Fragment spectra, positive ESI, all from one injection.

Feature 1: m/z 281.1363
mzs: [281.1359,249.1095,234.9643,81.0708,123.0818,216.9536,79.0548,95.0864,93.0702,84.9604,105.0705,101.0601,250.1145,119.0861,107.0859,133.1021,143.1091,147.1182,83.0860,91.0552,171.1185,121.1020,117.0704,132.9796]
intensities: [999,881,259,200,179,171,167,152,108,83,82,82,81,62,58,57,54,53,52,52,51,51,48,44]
assignment: ["precursor","C12H18NaO4+ loss of CH4O",null,"C6H9+",null,null,"C6H7+","C7H11+","C7H9+",null,"C8H9+","C5H9O2+",null,"C9H11+","C8H11+","C10H13+",null,null,"C6H11+","C7H7+",null,"C9H13+","C9H9+",null]
Call: Likely formula C13H22O5 ([M+Na]+, ion C13H22NaO5+). Retention 210 s.

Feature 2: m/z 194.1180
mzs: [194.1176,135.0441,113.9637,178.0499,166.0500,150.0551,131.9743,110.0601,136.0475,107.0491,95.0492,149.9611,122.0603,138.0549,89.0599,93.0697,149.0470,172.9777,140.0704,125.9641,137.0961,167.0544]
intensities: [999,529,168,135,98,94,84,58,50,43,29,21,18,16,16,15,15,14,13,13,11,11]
assignment: ["precursor","C8H7O2+ loss of C3H9N",null,null,null,"C8H8NO2+ loss of C3H8",null,"C6H8NO+ loss of C5H8O",null,"C7H7O+ loss of C4H9NO","C6H7O+ loss of C5H9NO",null,null,null,null,null,null,null,null,null,null,null]
Call: Likely formula C11H15NO2 ([M+H]+, ion C11H16NO2+). Retention 209 s.

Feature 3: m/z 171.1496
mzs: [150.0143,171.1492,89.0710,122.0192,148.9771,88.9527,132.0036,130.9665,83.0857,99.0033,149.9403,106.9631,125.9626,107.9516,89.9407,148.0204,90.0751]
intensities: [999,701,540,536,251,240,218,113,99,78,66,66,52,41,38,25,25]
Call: Ion formula probably C9H19N2O+. The call may need more than this one scan. Some main peaks are unassigned, so the spectrum may be mixed. Retention 211 s.

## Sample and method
Organism or sample type: Zea mays
Mass spectrometer: Q-Exactive
Preparation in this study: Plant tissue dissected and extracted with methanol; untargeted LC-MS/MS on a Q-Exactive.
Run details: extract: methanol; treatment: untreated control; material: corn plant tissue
Dataset: Corn-Bacillus Interaction V
